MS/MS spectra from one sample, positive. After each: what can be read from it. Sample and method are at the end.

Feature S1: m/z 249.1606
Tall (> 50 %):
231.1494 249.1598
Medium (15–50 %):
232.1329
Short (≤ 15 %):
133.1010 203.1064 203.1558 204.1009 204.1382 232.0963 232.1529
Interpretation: By mass alone: 133.1010 C10H13+. Elutes at 244 s.

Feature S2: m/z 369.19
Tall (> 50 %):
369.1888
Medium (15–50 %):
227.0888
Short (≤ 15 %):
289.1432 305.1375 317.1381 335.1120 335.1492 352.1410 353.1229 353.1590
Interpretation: Unknown. Elutes at 250 s.

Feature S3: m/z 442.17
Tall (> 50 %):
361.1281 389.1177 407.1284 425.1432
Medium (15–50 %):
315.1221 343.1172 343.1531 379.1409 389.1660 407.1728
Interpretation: Unknown. Elutes at 252 s.

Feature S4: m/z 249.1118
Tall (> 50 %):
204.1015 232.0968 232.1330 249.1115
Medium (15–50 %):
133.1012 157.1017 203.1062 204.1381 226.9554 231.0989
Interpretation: By mass alone: 157.1017 C12H13+, 133.1012 C10H13+. Elutes at 256 s.

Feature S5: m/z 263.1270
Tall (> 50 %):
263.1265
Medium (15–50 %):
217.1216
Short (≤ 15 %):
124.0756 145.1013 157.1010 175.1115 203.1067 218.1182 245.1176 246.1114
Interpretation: By mass alone: 157.1010 C12H13+, 145.1013 C11H13+. Elutes at 266 s.

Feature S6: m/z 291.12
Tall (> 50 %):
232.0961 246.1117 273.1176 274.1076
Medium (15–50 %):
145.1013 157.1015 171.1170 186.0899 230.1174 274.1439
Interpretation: By mass alone: 145.1013 C11H13+. Elutes at 266 s.

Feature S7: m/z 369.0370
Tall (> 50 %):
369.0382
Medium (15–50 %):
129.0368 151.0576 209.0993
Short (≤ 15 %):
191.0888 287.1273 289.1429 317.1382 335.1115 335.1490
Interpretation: Not annotated. Elutes at 270 s.

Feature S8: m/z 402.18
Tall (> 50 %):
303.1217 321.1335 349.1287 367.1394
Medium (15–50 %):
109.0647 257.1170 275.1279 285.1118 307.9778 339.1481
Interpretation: Reads as calcium adduct ion (CaC17H32NO7+). Elutes at 271 s.

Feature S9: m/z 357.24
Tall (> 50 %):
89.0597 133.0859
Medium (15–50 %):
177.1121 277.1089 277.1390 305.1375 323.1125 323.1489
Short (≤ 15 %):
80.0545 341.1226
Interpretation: By mass alone: 89.0597 C4H9O2+. Possible markers: 89.0597 (polyethylene glycol unit). Elutes at 289 s.

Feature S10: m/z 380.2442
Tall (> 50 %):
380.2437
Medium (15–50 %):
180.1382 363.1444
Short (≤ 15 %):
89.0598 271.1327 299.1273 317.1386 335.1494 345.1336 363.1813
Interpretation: Reads as calcium adduct ion (CaC15H38N3O5+). Elutes at 296 s.

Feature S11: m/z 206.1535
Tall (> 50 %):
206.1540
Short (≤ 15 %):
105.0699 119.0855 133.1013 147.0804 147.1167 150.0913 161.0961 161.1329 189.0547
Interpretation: By mass alone: 161.1329 C12H17+, 150.0913 C9H12NO+, 147.1167 C11H15+, 133.1013 C10H13+, 119.0855 C9H11+, 105.0699 C8H9+. Elutes at 304 s.

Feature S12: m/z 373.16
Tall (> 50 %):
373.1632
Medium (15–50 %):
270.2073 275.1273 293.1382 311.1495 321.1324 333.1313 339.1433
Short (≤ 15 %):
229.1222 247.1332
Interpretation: No confident match or formula. Elutes at 308 s.

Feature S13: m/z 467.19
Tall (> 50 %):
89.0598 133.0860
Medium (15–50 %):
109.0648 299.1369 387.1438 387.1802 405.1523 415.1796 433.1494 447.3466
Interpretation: By mass alone: 133.0860 C6H13O3+, 109.0648 C7H9O+, 89.0598 C4H9O2+. Possible markers: 133.0860 (polyethylene glycol unit), 89.0598 (polyethylene glycol unit). Elutes at 310 s.

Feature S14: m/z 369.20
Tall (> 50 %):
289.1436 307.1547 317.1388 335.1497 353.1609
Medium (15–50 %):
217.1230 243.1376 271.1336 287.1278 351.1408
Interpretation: No annotation. Elutes at 317 s.

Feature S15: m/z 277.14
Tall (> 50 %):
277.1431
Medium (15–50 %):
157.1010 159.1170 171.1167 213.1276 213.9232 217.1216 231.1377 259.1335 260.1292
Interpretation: No confident match or formula. Elutes at 323 s.

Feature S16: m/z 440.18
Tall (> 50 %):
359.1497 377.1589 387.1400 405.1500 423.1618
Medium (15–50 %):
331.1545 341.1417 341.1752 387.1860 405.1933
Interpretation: Unassigned. Elutes at 327 s.

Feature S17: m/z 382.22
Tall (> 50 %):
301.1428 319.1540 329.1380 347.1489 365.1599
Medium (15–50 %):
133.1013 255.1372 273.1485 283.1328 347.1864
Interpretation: By mass alone: 133.1013 C10H13+. Elutes at 345 s.

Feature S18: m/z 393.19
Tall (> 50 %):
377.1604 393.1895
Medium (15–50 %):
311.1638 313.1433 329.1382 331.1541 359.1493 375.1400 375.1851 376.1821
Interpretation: No confident match or formula. Elutes at 346 s.

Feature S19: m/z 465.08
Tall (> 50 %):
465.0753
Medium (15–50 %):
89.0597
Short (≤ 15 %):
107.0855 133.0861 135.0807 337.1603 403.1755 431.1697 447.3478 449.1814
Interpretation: By mass alone: 135.0807 C9H11O+, 133.0861 C6H13O3+, 107.0855 C8H11+, 89.0597 C4H9O2+. Possible markers: 133.0861 (polyethylene glycol unit), 89.0597 (polyethylene glycol unit). Elutes at 355 s.

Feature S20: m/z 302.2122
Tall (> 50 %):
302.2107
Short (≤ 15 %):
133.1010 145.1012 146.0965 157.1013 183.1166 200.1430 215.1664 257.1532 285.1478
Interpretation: By mass alone: 157.1013 C12H13+, 146.0965 C10H12N+, 145.1012 C11H13+, 133.1010 C10H13+. Elutes at 357 s.

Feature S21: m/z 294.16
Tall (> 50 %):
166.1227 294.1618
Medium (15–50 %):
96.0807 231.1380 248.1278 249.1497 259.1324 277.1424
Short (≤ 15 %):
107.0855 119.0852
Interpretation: By mass alone: 119.0852 C9H11+, 107.0855 C8H11+, 96.0807 C6H10N+. Elutes at 360 s.

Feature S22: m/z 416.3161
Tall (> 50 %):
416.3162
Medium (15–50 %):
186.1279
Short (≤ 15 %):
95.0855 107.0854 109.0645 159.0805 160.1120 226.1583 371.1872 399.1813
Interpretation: By mass alone: 160.1120 C11H14N+, 107.0854 C8H11+, 95.0855 C7H11+. Elutes at 372 s.

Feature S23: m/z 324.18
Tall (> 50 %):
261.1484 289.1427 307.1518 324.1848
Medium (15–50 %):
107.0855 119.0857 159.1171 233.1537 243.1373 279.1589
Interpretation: By mass alone: 159.1171 C12H15+, 119.0857 C9H11+, 107.0855 C8H11+. Elutes at 376 s.

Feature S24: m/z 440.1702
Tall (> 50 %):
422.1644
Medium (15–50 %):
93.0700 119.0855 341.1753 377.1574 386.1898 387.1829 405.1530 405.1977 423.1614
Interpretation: By mass alone: 119.0855 C9H11+, 93.0700 C7H9+. Elutes at 377 s.

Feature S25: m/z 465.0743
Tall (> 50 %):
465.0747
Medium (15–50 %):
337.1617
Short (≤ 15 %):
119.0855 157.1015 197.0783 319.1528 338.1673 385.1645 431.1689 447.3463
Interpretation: By mass alone: 157.1015 C12H13+, 119.0855 C9H11+. Elutes at 383 s.

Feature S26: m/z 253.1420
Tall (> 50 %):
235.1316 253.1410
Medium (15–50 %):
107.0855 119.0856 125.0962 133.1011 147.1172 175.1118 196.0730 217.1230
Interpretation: By mass alone: 147.1172 C11H15+, 133.1011 C10H13+, 125.0962 C8H13O+, 119.0856 C9H11+, 107.0855 C8H11+. Elutes at 385 s.

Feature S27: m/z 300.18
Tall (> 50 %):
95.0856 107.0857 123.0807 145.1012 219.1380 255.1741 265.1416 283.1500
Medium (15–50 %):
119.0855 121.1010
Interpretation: By mass alone: 145.1012 C11H13+, 123.0807 C8H11O+, 121.1010 C9H13+, 119.0855 C9H11+, 107.0857 C8H11+, 95.0856 C7H11+. Elutes at 389 s.

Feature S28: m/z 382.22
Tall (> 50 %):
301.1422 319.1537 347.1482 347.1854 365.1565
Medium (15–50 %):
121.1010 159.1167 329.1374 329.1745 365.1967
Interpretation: By mass alone: 159.1167 C12H15+, 121.1010 C9H13+. Elutes at 392 s.

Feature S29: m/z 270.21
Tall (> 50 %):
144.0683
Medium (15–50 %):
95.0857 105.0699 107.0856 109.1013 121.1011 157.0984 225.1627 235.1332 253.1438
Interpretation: No annotation. Elutes at 398 s.

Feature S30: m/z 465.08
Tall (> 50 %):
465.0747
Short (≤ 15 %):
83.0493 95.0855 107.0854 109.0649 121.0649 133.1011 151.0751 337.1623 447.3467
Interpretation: By mass alone: 133.1011 C10H13+, 121.0649 C8H9O+, 109.0649 C7H9O+, 107.0854 C8H11+, 95.0855 C7H11+, 83.0493 C5H7O+. Elutes at 400 s.

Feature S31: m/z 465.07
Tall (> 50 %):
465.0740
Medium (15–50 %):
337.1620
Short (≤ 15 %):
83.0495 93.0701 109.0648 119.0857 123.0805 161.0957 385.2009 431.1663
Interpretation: By mass alone: 123.0805 C8H11O+, 119.0857 C9H11+, 109.0648 C7H9O+, 93.0701 C7H9+, 83.0495 C5H7O+. Elutes at 407 s.

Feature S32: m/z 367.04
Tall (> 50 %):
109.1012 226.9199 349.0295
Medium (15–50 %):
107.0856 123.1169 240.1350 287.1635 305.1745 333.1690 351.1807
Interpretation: By mass alone: 123.1169 C9H15+, 109.1012 C8H13+, 107.0856 C8H11+. Elutes at 410 s.

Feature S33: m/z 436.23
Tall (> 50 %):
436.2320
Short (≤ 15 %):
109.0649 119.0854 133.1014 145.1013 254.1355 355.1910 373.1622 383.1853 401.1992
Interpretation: By mass alone: 145.1013 C11H13+, 133.1014 C10H13+, 119.0854 C9H11+, 109.0649 C7H9O+. Elutes at 417 s.

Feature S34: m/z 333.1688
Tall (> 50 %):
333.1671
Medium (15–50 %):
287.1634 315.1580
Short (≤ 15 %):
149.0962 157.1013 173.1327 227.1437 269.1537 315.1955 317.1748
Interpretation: By mass alone: 173.1327 C13H17+, 157.1013 C12H13+, 149.0962 C10H13O+. Elutes at 419 s.

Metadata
Source given for the study: environmental samples
Instrument: Q Exactive
Preparation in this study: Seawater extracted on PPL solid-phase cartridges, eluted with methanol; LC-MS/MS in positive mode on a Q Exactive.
Material: seawater dissolved organic matter
Method: positive mode
Extract: PPL solid-phase extraction
Dataset: Marine DOM Hawaii K-Bay Survey
